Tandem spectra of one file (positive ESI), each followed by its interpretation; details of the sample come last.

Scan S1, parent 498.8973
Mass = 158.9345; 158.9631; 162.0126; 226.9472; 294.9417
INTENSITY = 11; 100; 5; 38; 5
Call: Reads as inorganic or metal-containing ion. This scan alone may not settle the call. Observed at 643 s.

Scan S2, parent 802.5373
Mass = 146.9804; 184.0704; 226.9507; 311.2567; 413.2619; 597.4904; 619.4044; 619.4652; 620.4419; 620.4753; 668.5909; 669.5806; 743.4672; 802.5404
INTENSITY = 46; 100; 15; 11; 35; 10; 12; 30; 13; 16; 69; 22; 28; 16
assignment = -; -; -; C19H35O3+; -; C39H65O4+; -; -; -; -; -; C44H77O4+ (C2NO4P lost); C43H68O8P+ (C3H9N lost); C46H77NO8P+ (precursor)
Call: Ion C46H77NO8P+, likely [M+H]+ of C46H76NO8P; structure open. Class: Glycerophospholipids. Observed at 644 s.

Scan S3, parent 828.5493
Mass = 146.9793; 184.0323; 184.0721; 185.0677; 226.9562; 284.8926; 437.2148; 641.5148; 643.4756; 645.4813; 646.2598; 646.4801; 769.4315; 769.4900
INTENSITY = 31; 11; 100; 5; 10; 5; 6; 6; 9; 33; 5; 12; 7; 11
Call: Tentative composition C46H80NNaO8P+. Class: Glycerophospholipids. Observed at 646 s.

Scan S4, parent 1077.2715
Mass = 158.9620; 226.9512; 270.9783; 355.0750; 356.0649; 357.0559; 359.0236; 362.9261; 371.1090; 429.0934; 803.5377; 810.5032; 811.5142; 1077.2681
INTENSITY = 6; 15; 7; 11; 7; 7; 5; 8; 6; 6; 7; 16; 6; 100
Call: Reads as siloxane background ion. This scan alone may not settle the call. Observed at 652 s.

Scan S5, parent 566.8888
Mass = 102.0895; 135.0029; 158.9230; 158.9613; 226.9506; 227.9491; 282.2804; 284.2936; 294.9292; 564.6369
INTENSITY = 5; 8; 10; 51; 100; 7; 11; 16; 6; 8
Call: Reads as inorganic or metal-containing ion. This scan alone may not settle the call. Observed at 655 s.

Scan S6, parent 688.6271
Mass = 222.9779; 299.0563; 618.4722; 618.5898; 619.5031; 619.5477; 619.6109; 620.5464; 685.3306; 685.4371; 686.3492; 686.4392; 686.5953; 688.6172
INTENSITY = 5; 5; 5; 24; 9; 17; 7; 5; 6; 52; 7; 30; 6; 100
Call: Tentative composition C42H83NNaO4+. This ion alone may not settle the call. Observed at 657 s.

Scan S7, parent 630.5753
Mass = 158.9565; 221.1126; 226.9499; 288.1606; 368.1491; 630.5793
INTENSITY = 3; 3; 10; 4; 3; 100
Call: Tentative composition C39H77NNaO3+. This scan alone may not settle the call. Observed at 663 s.

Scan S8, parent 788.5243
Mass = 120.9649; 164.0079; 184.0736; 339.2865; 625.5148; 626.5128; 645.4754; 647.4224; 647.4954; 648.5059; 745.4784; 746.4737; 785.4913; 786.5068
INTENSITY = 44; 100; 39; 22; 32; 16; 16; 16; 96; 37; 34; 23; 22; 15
assignment = -; C2H8NNaO4P+; -; -; -; -; -; C41H60O4P+ (C2H16NNaO4 lost); -; -; C41H71NaO8P+ (C2H5N lost); C40H70NNaO8P+ (C3H6 lost); -; -
Call: A weak lead: PE 38:5, C43H76NO8P, [M+Na]+. This scan alone may not settle the call. Observed at 666 s.

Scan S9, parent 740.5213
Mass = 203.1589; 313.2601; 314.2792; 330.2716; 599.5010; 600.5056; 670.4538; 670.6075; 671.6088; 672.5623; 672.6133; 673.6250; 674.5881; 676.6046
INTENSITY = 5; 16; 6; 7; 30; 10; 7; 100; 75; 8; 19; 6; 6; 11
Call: Tentative composition C41H75NO8P+. Some main peaks are unassigned, so the spectrum may be mixed. Observed at 685 s.

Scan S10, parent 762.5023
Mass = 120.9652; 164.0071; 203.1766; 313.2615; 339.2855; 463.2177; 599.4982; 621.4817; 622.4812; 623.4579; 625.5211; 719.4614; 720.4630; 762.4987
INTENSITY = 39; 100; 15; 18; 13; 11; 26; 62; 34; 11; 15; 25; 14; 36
assignment = -; C2H8NNaO4P+; -; -; -; C23H37NaO6P+; -; C39H66NaO4+ (C2H8NO4P lost); -; -; -; C39H69NaO8P+ (C2H5N lost); C38H68NNaO8P+ (C3H6 lost); C41H74NNaO8P+ (precursor)
Call: Ion C41H74NNaO8P+, likely [M+Na]+ of C41H74NO8P; structure open. Class: Glycerophospholipids. Observed at 687 s.

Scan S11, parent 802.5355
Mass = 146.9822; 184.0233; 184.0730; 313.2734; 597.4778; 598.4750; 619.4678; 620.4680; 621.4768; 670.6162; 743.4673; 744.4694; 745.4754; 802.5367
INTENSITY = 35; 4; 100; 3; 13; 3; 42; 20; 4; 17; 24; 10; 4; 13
assignment = C4H4O4P+; -; -; -; -; -; -; -; -; -; C43H68O8P+ (C3H9N lost); -; -; C46H77NO8P+ (precursor)
Call: Likely the lipid PC 38:8 (C46H76NO8P, [M+H]+). Observed at 696 s.

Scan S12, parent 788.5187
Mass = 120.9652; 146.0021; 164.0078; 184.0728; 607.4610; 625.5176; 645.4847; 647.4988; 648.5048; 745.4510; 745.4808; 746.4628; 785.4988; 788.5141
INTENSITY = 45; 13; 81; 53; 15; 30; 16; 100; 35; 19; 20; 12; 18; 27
assignment = -; -; C2H8NNaO4P+; -; -; -; -; C41H68NaO4+ (C2H8NO4P lost); -; -; C41H71NaO8P+ (C2H5N lost); C40H70NNaO8P+ (C3H6 lost); -; -
Call: Tentative composition C43H76NNaO8P+. Observed at 696 s.

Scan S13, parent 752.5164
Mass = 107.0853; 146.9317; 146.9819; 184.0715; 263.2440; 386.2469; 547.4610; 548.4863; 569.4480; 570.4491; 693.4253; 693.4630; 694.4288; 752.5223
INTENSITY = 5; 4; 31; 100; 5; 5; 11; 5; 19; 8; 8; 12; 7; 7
assignment = C8H11+; -; C2H5NaO4P+; -; -; -; -; -; -; -; -; -; -; C40H76NNaO8P+ (precursor)
Call: The ion is C40H76NNaO8P+. Class: Glycerophospholipids. This scan alone may not settle the call. Observed at 702 s.

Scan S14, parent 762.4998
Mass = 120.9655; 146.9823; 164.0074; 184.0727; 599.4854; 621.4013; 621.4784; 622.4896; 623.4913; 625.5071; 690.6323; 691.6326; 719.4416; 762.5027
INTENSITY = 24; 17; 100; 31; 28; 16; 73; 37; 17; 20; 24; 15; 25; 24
assignment = -; -; C2H8NNaO4P+; -; -; C39H58O4P+ (C2H16NNaO4 lost); -; -; -; -; -; -; -; C41H74NNaO8P+ (precursor)
Call: Tentative composition C41H74NNaO8P+. Observed at 722 s.

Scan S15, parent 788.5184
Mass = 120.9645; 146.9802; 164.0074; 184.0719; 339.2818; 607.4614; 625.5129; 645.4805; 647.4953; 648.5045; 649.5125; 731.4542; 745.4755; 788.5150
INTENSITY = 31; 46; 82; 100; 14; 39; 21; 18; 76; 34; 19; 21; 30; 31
assignment = -; C2H5NaO4P+; C2H8NNaO4P+; -; -; -; -; -; -; -; -; C40H69NaO8P+ (C3H7N lost); C41H71NaO8P+ (C2H5N lost); C43H76NNaO8P+ (precursor)
Call: Tentative composition C43H76NNaO8P+. Observed at 729 s.

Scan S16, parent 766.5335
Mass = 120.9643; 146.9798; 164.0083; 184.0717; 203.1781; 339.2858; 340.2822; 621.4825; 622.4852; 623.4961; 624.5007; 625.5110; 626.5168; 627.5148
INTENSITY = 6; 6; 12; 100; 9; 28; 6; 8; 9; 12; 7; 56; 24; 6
assignment = -; -; -; -; C15H23+; C21H39O3+; C20H38NO3+; -; -; -; -; -; -; -
Call: The ion is C43H77NO8P+. This scan alone may not settle the call. Observed at 729 s.

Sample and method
Source given for the study: animalia
Mass spectrometer: maXis
Preparation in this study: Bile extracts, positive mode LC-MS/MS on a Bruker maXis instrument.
Method: positive mode LC-MS/MS, maXis
Material: gallbladder
Dataset: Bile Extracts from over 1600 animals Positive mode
Tags: Bile Acids, Animals, Bile Salts
